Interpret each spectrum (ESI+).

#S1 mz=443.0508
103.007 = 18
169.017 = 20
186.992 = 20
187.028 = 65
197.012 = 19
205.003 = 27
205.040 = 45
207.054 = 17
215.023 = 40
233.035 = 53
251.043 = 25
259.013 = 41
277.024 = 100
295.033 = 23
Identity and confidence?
Candidate ion formulas, none certain: C15H15N4O10S+, score 0.11. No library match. tR 1.4 min.

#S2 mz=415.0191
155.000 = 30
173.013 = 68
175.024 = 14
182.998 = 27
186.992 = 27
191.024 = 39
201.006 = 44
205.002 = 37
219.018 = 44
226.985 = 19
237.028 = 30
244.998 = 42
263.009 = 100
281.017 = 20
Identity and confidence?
Reads as metal adduct ion. tR 0.7 min.

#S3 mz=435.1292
111.007 = 11 C5H3O3+
123.043 = 9
147.044 = 43 C9H7O2+
148.045 = 9
163.074 = 14
189.056 = 9
255.067 = 14
256.066 = 5
273.076 = 100 C15H13O5+ (C6H10O5 lost)
274.081 = 22
What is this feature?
Likely formula C21H22O10 ([M+H]+, ion C21H23O10+). tR 1.9 min.

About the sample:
Source given for the study: food metagenome
Mass spectrometer: maXis
Preparation in this study: Food samples extracted following Global FoodOmics protocol; analysed by untargeted LC-MS/MS on a maXis qTOF instrument; injection volume and dilution vary.
Material: lemon grass
Method: dilution 1x
Study: GFOP - subsets - Qemistree
MassIVE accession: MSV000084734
